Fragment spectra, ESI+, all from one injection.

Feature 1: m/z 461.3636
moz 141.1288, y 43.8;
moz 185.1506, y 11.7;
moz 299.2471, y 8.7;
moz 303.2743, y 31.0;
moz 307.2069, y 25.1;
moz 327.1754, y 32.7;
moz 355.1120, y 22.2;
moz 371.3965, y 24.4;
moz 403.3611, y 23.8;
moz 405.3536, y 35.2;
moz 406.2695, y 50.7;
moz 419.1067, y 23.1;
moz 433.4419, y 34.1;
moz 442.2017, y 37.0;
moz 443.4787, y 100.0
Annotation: Ion formula probably C29H49O4+. This scan alone may not settle the call. RT = 2981 s

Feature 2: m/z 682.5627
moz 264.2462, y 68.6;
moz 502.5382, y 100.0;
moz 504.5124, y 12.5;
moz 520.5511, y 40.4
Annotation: Reads as inorganic or metal-containing ion. Confidence 0.80. RT = 2999 s

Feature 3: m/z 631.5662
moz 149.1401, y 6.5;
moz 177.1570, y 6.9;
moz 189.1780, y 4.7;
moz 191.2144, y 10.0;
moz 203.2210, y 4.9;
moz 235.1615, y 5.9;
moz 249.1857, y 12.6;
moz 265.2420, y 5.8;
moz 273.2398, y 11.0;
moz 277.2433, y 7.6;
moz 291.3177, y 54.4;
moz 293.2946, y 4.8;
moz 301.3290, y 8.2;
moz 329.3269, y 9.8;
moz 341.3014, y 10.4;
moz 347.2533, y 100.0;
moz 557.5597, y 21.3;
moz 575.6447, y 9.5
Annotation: Ion formula C41H75O4+; adduct and structure open. This scan alone may not settle the call. RT = 3066 s

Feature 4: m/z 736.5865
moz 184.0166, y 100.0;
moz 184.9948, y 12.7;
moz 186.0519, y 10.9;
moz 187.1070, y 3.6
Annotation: Tentatively the lipid PC O-32:0;O (C40H82NO8P, [M+H]+). This scan alone may not settle the call. Confidence 0.77. RT = 3041 s

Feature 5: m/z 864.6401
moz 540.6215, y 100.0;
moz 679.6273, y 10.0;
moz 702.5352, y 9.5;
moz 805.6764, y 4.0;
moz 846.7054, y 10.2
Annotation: Ion formula probably C46H90NO13+. This scan alone may not settle the call. RT = 2993 s

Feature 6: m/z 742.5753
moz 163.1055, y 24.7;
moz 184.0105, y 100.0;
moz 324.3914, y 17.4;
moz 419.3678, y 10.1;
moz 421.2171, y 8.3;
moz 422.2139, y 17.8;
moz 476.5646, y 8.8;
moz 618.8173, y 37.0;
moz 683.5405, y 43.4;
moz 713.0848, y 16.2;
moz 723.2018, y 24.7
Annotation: Ion formula probably C42H81NO7P+. This scan alone may not settle the call. RT = 3079 s

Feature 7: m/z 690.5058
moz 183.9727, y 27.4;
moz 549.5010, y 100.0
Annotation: Ion formula probably C37H73NO8P+. This scan alone may not settle the call. Confidence 0.71. RT = 3077 s

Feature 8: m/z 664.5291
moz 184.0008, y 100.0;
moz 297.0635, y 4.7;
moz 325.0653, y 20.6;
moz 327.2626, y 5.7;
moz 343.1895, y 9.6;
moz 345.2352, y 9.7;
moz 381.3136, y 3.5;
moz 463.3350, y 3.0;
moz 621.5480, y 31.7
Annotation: Tentatively the lipid PC O-28:0 (C36H74NO7P, [M+H]+). This scan alone may not settle the call. Confidence 0.66. RT = 2976 s

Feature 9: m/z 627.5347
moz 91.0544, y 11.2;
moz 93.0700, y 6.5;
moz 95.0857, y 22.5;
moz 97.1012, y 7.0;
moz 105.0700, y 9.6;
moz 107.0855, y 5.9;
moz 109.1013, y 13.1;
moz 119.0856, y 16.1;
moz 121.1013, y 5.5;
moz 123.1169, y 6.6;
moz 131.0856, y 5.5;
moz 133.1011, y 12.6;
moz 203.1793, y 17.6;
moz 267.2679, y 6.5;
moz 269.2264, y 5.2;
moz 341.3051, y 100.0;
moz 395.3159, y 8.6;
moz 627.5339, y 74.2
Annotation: Ion formula probably C41H71O4+. RT = 2951 s

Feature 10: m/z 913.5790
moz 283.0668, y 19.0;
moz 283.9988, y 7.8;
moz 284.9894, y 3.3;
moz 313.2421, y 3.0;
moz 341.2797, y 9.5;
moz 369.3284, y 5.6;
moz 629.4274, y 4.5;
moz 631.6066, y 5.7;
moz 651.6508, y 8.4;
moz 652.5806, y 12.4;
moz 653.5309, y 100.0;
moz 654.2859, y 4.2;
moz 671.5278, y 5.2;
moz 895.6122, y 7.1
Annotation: Tentatively the lipid PI 40:5 (C49H85O13P, [M+H]+). This scan alone may not settle the call. Confidence 0.70. RT = 2937 s

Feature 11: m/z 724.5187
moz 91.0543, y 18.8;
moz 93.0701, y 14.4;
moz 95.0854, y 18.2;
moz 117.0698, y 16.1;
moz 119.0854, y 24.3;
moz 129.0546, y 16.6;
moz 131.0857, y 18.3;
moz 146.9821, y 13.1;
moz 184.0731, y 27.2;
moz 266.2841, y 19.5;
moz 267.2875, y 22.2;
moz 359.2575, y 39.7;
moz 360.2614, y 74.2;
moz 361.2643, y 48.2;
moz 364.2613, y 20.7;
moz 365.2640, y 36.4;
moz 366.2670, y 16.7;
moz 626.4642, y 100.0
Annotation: Ion formula C41H73NO7P+; adduct and structure open. Likely class: Glycerophospholipids. What was isolated is the M+2 isotope of that ion. Confidence 0.90. RT = 3082 s

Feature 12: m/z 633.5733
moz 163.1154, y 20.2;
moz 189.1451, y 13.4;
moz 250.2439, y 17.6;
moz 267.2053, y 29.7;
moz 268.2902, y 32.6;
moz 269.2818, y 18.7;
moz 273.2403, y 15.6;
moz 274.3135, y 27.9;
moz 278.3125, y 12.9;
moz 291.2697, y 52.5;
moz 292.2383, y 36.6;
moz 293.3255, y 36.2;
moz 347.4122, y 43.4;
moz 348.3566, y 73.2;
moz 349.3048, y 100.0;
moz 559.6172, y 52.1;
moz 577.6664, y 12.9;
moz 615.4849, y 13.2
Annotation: Ion formula probably C41H75O4+. What was isolated is the M+2 isotope of that ion. RT = 3060 s

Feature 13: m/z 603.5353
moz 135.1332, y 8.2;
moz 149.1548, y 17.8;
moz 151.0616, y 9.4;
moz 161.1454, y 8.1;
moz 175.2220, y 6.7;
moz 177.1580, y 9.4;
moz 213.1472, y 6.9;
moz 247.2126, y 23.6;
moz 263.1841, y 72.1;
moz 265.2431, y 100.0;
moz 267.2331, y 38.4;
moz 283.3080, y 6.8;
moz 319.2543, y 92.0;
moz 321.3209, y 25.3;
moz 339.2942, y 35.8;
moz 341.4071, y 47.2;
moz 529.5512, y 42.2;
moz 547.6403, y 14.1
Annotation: Ion formula probably C39H71O4+. RT = 2977 s

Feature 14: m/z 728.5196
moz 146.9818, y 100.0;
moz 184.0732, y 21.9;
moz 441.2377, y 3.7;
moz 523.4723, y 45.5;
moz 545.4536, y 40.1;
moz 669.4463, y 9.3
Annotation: C38H76NNaO8P+; most likely C38H76NO8P as [M+Na]+. No structure assigned. Likely class: Glycerophospholipids. Confidence 0.90. RT = 2973 s

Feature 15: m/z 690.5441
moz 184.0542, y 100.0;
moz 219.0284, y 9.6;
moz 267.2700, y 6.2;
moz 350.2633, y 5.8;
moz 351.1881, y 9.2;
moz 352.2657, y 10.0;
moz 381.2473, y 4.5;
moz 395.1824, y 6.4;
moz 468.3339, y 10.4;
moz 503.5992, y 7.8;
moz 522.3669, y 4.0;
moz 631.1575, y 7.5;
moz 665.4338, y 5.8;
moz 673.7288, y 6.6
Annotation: Ion formula probably C38H77NO7P+. RT = 3016 s

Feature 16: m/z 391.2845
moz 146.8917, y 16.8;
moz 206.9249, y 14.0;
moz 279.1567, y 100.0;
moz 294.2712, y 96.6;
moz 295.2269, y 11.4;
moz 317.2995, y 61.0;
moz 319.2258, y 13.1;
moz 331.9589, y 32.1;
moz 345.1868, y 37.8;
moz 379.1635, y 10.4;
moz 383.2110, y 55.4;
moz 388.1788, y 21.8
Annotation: C24H39O4+; most likely C24H38O4 as [M+H]+. No structure assigned. RT = 2952 s

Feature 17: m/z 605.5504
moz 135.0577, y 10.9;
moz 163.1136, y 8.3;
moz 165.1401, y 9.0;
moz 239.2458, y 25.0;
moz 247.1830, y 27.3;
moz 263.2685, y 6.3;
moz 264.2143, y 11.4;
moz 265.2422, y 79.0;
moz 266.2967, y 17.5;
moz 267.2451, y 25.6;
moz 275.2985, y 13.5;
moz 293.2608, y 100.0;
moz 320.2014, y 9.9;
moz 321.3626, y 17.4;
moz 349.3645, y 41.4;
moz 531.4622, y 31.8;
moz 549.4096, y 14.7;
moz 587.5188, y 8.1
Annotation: Ion formula C39H73O4+; adduct and structure open. This scan alone may not settle the call. RT = 2994 s

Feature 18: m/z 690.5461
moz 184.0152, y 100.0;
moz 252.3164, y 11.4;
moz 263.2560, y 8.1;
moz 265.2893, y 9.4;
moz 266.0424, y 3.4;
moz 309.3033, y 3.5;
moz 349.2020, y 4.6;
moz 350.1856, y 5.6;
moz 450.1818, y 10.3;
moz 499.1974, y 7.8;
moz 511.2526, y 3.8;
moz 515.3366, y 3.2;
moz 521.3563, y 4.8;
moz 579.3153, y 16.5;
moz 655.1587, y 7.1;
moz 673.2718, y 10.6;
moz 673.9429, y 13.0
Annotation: Probably PC O-30:1, C38H76NO7P, as [M+H]+. This scan alone may not settle the call. Confidence 0.87. RT = 2954 s

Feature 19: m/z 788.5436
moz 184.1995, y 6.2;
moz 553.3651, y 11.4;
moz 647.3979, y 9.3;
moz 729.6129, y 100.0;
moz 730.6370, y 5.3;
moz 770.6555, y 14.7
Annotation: Ion formula probably C42H79NO10P+. Some main peaks are unassigned, so the spectrum may be mixed. RT = 3085 s

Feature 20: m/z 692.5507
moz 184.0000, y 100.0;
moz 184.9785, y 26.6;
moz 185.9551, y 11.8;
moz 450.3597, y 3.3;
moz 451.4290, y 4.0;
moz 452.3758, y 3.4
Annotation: Ion formula probably C38H77NO7P+. What was isolated is the M+2 isotope of that ion. Confidence 0.66. RT = 3116 s

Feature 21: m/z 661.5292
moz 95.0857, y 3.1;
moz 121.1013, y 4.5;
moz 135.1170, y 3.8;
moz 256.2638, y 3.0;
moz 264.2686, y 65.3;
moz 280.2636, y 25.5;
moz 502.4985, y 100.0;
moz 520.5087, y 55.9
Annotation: Losses from the precursor: C2H8NO4P to 520.5087. Probably PE-Cer 34:1;O2, C36H73N2O6P, as [M+H]+. Confidence 0.83. RT = 2958 s

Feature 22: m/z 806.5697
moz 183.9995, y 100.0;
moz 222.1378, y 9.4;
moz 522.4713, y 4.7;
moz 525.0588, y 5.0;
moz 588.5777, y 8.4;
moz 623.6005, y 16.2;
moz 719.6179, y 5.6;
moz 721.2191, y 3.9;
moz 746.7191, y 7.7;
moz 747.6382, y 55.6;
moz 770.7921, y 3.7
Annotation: Ion formula probably C46H81NO8P+. RT = 2947 s

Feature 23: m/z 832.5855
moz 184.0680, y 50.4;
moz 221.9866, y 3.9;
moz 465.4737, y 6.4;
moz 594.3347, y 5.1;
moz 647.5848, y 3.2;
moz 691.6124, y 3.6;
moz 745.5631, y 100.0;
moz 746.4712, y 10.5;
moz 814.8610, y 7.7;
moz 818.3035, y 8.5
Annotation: Ion formula C48H83NO8P+; adduct and structure open. RT = 2949 s

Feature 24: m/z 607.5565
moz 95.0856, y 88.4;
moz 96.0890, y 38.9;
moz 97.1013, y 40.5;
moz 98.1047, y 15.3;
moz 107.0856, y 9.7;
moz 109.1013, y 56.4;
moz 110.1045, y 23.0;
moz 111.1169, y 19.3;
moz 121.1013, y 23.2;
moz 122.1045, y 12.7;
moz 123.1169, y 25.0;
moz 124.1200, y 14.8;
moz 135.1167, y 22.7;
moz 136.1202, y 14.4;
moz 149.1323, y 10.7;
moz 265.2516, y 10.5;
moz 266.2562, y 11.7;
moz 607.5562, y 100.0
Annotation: Small ions: 123.1169 C9H15+, 121.1013 C9H13+, 109.1013 C8H13+, 97.1013 C7H13+, 95.0856 C7H11+. Ranked ion formulas (unconfirmed): C41H71N2O+ 0.09. RT = 3078 s

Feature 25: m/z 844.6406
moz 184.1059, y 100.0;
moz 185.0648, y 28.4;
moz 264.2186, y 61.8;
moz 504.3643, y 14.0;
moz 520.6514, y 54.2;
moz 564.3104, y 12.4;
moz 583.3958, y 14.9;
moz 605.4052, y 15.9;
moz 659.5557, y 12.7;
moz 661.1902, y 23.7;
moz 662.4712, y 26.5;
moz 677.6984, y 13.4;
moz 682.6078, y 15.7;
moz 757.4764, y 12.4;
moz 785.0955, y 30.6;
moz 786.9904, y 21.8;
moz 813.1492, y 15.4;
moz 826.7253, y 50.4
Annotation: Ion formula probably C47H91NO9P+. This scan alone may not settle the call. RT = 3120 s

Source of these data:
Sample origin: Homo sapiens
MS platform: LTQ Orbitrap Velos
Study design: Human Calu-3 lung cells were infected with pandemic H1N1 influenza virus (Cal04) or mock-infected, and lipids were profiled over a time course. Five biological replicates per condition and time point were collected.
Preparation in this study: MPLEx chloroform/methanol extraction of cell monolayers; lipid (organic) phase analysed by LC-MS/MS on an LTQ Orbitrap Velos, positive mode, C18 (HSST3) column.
Material: cultured lung cells, lipid extract
Strain: Calu-3
Extract: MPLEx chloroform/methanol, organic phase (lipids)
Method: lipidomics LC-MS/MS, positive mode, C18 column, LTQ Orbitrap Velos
Time: 12 h
Treatment: pandemic H1N1 influenza virus (Cal04)
Title: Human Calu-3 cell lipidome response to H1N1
